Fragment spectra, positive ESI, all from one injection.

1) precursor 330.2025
peak 70.0666 / 37; peak 86.0970 / 17 <C5H12N+>; peak 183.1478 / 4; peak 199.1085 / 6 <C9H15N2O3+>; peak 217.1188 / 100 <C9H17N2O4+>; peak 218.1216 / 11
Result: Likely formula C15H27N3O5 ([M+H]+, ion C15H28N3O5+). Estimated probability 0.71. tR 84 s.
Chance of each structure for C15H27N3O5 [M+H]+: Ile-Pro-Thr, CCC(C)C(N)C(=O)N1CCCC1C(=O)NC(C(=O)O)C(C)O (0.07) | Leu-Pro-Thr, CC(C)CC(N)C(=O)N1CCCC1C(=O)NC(C(=O)O)C(C)O (0.03) | none of these (0.90)

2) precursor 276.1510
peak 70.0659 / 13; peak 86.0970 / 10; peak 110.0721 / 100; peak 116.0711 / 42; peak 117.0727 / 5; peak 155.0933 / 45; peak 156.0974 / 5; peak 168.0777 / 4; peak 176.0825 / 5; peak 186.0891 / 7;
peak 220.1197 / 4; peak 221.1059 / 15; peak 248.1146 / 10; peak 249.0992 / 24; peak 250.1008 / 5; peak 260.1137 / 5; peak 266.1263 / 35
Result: Low-mass fragments fit 155.0933 C6H11N4O+, 86.0970 C5H12N+, 70.0659 C4H8N+. tR 137 s.

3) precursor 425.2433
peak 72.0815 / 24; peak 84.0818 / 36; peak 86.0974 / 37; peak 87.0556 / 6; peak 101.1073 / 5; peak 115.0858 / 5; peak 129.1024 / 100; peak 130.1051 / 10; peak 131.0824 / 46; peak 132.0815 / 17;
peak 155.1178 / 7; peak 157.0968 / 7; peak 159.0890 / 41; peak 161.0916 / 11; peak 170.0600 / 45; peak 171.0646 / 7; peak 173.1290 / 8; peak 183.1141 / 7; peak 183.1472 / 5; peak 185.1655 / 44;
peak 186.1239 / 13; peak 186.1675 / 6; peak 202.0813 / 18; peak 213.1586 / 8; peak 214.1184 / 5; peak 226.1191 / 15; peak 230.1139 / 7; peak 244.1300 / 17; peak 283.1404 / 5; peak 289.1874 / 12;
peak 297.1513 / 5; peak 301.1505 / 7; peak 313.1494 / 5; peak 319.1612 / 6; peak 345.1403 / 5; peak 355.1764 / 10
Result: Low-mass fragments fit 173.1290 C8H17N2O2+, 132.0815 C9H10N+, 101.1073 C5H13N2+, 87.0556 C3H7N2O+, 86.0974 C5H12N+, 84.0818 C5H10N+, 72.0815 C4H10N+. Commonly read as 86.0974 (leucine or isoleucine immonium), 84.0818 (lysine or pipecolate immonium), though other structures fit. tR 142 s.

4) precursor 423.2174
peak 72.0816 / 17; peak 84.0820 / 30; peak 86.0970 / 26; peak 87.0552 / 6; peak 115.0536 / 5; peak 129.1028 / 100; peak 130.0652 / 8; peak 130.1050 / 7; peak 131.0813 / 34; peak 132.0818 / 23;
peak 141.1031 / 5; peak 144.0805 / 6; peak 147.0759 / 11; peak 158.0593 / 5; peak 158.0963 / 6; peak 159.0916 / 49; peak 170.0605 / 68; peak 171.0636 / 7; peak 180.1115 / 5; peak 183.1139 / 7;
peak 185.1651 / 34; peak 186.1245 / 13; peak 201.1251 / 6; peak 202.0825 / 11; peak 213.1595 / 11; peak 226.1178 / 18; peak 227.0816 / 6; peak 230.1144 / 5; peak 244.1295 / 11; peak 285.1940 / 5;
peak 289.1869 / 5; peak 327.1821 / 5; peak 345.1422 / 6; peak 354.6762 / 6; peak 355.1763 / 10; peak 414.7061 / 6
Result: Low-mass fragments fit 159.0916 C10H11N2+, 158.0963 C11H12N+, 144.0805 C10H10N+, 132.0818 C9H10N+, 131.0813 C5H11N2O2+, 130.0652 C9H8N+, 129.1028 C6H13N2O+, 87.0552 C3H7N2O+, 86.0970 C5H12N+, 72.0816 C4H10N+. Commonly read as 159.0916 (tryptophan immonium), 86.0970 (leucine or isoleucine immonium), though other structures fit. tR 143 s.

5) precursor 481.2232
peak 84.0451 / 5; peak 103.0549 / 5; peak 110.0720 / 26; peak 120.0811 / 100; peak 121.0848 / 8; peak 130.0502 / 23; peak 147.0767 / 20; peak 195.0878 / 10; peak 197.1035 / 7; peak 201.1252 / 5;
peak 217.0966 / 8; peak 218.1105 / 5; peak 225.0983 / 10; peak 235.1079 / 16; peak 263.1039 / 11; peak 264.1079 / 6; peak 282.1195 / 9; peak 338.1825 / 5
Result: Low-mass fragments fit 147.0767 C5H11N2O3+, 130.0502 C5H8NO3+, 120.0811 C8H10N+, 103.0549 C8H7+, 84.0451 C4H6NO+. Commonly read as 120.0811 (phenylalanine immonium), though other structures fit. tR 155 s.

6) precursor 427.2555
peak 70.0662 / 30 <C4H8N+>; peak 72.0823 / 10; peak 83.0618 / 9; peak 86.0979 / 24; peak 110.0718 / 15 <C5H8N3+>; peak 116.0707 / 10 <C5H10NO2+>; peak 127.0880 / 35; peak 128.1069 / 62 <C7H14NO+>; peak 129.0654 / 14 <C5H9N2O2+>; peak 129.1038 / 9;
peak 130.0503 / 20 <C5H8NO3+>; peak 139.1231 / 90 <C8H15N2+>; peak 141.1024 / 15 <C7H13N2O+>; peak 147.1120 / 8; peak 148.0600 / 11 <C5H10NO4+>; peak 155.0814 / 41 <C7H11N2O2+>; peak 157.1331 / 16 <C8H17N2O+>; peak 167.1178 / 70 <C9H15N2O+>; peak 169.0957 / 15; peak 169.1330 / 11;
peak 185.1279 / 24; peak 185.1659 / 10 <C10H21N2O+>; peak 186.1241 / 23 <C8H16N3O2+>; peak 195.1136 / 59 <C10H15N2O2+>; peak 197.0925 / 10 <C9H13N2O3+>; peak 211.1444 / 9 <C11H19N2O2+>; peak 213.1225 / 16; peak 215.1392 / 100 <C10H19N2O3+>; peak 217.1334 / 8 <C13H17N2O+>; peak 244.1294 / 15 <C10H18N3O4+>;
peak 247.1096 / 15; peak 256.1308 / 15 <C11H18N3O4+>; peak 272.1619 / 18 <C12H22N3O4+>; peak 284.1282 / 53 <C17H18NO3+>; peak 314.1692 / 9; peak 397.2074 / 16 <C18H29N4O6+ (C2H6 lost)>
Result: Likely formula C20H34N4O6 ([M+H]+, ion C20H35N4O6+). Estimated probability 0.77. tR 169 s.

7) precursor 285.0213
peak 70.0664 / 6; peak 92.0500 / 60 <C6H6N+>; peak 108.0449 / 100 <C6H6NO+>; peak 109.0495 / 4; peak 110.0705 / 32; peak 116.0726 / 11; peak 130.0160 / 9; peak 130.0641 / 5; peak 156.0121 / 70 <C6H6NO2S+>; peak 157.0113 / 5;
peak 158.0087 / 5; peak 178.1333 / 8; peak 223.1577 / 10
Result: Likely Sulfachloropyridazine, Nc1ccc(S(=O)(=O)Nc2ccc(Cl)nn2)cc1 (C10H9ClN4O2S, [M+H]+). This scan alone may not settle the call. Estimated probability 0.85. tR 177 s.
Chance of each structure for C10H9ClN4O2S [M+H]+: Sulfachloropyridazine, Nc1ccc(S(=O)(=O)Nc2ccc(Cl)nn2)cc1 (0.85) | Sulfaclozine, Nc1ccc(S(=O)(=O)Nc2cncc(Cl)n2)cc1 (0.04) | none of these (0.11)

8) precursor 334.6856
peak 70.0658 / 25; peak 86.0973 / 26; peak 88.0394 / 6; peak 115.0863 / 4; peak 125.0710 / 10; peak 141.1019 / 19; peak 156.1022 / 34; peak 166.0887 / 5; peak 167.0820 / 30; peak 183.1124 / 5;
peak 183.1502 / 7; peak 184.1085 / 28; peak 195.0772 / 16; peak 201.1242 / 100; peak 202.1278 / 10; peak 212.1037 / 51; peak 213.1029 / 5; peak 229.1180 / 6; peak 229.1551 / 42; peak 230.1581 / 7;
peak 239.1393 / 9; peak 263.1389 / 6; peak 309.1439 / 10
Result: Low-mass fragments fit 88.0394 C3H6NO2+, 86.0973 C5H12N+, 70.0658 C4H8N+. Commonly read as 86.0973 (leucine or isoleucine immonium), 70.0658 (proline immonium), though other structures fit. tR 178 s.

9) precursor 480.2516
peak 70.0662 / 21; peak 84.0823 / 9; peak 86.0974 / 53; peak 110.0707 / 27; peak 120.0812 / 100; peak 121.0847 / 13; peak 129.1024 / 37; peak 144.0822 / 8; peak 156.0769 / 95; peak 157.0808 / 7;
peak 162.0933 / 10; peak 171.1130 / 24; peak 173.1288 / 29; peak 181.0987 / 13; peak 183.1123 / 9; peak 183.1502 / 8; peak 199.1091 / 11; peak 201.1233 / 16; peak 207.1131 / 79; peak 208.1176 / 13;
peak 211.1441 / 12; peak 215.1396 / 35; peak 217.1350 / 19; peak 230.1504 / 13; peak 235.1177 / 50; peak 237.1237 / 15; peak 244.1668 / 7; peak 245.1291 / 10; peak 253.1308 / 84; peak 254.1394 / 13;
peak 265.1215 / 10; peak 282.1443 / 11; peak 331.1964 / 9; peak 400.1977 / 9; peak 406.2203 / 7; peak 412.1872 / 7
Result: Low-mass fragments fit 156.0769 C6H10N3O2+, 120.0812 C8H10N+, 86.0974 C5H12N+. Commonly read as 120.0812 (phenylalanine immonium), 86.0974 (leucine or isoleucine immonium), though other structures fit. tR 181 s.

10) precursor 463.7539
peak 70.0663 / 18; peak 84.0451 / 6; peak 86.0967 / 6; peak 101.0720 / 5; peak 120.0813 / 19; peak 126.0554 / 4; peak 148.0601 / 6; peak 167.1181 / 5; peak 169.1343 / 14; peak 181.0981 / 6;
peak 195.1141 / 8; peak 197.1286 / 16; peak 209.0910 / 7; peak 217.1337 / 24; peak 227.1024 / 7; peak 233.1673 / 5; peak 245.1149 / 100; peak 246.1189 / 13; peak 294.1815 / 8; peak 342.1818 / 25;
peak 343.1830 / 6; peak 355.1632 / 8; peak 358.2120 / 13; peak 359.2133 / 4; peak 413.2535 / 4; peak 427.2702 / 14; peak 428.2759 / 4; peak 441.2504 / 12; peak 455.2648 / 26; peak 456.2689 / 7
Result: Low-mass fragments fit 169.1343 C9H17N2O+, 120.0813 C8H10N+, 86.0967 C5H12N+, 84.0451 C4H6NO+. Commonly read as 120.0813 (phenylalanine immonium), though other structures fit. tR 190 s.

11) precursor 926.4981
peak 169.1344 / 14 <C9H17N2O+>; peak 197.1291 / 13 <C10H17N2O2+>; peak 217.1342 / 5 <C13H17N2O+>; peak 245.1173 / 11 <C15H17O3+>; peak 294.1813 / 6 <C15H24N3O3+>; peak 342.1842 / 10; peak 355.1612 / 7; peak 356.1499 / 4; peak 358.2143 / 6 <C20H28N3O3+>; peak 373.1738 / 7;
peak 427.2683 / 4; peak 441.2478 / 8; peak 455.2647 / 16; peak 456.2696 / 5; peak 472.2942 / 4; peak 486.2699 / 9; peak 526.3380 / 5; peak 554.3334 / 21; peak 555.3345 / 11; peak 571.3611 / 4;
peak 583.3256 / 29; peak 584.3268 / 10; peak 585.3311 / 3; peak 654.3966 / 11; peak 655.3987 / 4; peak 682.3926 / 81; peak 683.3953 / 34; peak 684.3968 / 5; peak 730.3777 / 7; peak 827.4295 / 22 <C40H59N8O11+ (C5H9NO lost)>;
peak 828.4335 / 8; peak 829.4433 / 3; peak 926.4971 / 100 <C45H68N9O12+ precursor>
Result: Tentatively CCC(C)C(NC(=O)C(Cc1ccccc1)NC(=O)C1CCCN1C(=O)C1CCCN1C(=O)C(N)C(C)C)C(=O)NC(CCC(N)=O)C(=O)N1CCCC1C(=O)NC(CCC(=O)O)C(=O)O or a related isomer (C45H67N9O12, [M+H]+). Estimated probability 0.50. tR 191 s.

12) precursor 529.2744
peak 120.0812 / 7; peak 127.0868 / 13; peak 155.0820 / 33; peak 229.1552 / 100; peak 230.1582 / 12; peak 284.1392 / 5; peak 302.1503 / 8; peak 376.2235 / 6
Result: Low-mass fragments fit 155.0820 C7H11N2O2+, 127.0868 C6H11N2O+, 120.0812 C8H10N+. tR 191 s.

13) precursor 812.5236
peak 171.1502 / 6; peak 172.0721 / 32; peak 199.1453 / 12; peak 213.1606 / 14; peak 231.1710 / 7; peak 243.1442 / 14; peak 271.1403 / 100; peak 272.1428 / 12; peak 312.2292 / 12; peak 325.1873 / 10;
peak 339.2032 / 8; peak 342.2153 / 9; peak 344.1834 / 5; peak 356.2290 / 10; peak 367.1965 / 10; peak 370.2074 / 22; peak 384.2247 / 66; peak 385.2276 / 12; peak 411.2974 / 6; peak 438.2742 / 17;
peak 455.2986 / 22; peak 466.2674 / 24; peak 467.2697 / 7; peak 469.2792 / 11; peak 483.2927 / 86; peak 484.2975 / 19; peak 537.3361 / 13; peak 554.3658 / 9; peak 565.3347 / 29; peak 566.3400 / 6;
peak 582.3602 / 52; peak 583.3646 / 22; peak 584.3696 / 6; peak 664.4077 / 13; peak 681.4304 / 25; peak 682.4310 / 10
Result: Low-mass fragments fit 172.0721 C6H10N3O3+, 171.1502 C9H19N2O+. tR 208 s.

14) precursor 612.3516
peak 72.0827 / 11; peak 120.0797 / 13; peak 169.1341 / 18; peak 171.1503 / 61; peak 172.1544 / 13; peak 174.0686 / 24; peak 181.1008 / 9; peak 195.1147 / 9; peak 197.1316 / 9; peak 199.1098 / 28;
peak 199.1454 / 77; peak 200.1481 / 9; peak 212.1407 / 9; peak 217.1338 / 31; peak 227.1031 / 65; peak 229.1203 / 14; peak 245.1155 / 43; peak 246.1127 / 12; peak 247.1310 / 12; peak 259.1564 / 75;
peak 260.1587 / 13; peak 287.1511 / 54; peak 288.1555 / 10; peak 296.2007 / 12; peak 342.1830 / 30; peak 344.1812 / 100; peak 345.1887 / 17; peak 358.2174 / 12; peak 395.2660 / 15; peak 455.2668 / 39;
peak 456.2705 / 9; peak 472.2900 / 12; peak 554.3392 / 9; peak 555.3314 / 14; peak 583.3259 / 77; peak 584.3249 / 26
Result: Low-mass fragments fit 171.1503 C9H19N2O+, 169.1341 C9H17N2O+. tR 211 s.

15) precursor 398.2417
peak 70.0668 / 8; peak 115.0871 / 34 <C5H11N2O+>; peak 116.0711 / 13 <C5H10NO2+>; peak 133.0973 / 3 <C5H13N2O2+>; peak 141.0655 / 2 <C6H9N2O2+>; peak 158.0821 / 3 <C7H12NO3+>; peak 347.3049 / 2; peak 365.3190 / 3; peak 366.3005 / 4; peak 383.3273 / 3;
peak 384.3117 / 3; peak 398.2421 / 100 <C21H33N3NaO3+ precursor>
Result: Tentatively CC(C)(C)C(=O)Nc1cc(NC(=O)C(C)(C)C)cc(NC(=O)C(C)(C)C)c1 (C21H33N3O3, [M+Na]+). Likely class: Benzene and substituted derivatives. Another ion of the same compound would help confirm this. Estimated probability 0.65. tR 274 s.

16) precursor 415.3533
peak 84.0816 / 74 <C5H10N+>; peak 85.0852 / 6; peak 127.0874 / 4 <C6H11N2O+>; peak 129.1026 / 77 <C6H13N2O+>; peak 130.0867 / 100 <C6H12NO2+>; peak 131.0893 / 5; peak 147.1133 / 50 <C6H15N2O2+>; peak 155.0813 / 9 <C7H11N2O2+>; peak 334.3118 / 4 <C22H40NO+ (CH7NO3 lost)>; peak 379.3333 / 6 <C23H43N2O2+ (2 H2O lost)>;
peak 397.3438 / 16 <C23H45N2O3+ (H2O lost)>; peak 398.3428 / 5; peak 415.3529 / 40 <C23H47N2O4+ precursor>
Result: Tentatively CCCCCCCCCCCCCCC(O)CC(=O)NC(CCCCN)C(=O)O or a related isomer (C23H46N2O4, [M+H]+). Estimated probability 0.54. tR 279 s.
Chance of each structure for C23H46N2O4 [M+H]+: CCCCCCCCCCCCCCC(O)CC(=O)NC(CCCCN)C(=O)O (0.54) | none of these (0.46)

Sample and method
Source: Escherichia coli
Instrument: impact HD
Strain: BL21
Extract: methanol-water (4:1)
Project: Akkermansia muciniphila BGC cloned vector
Tags: Gut microbiome, Akkermansia muciniphila
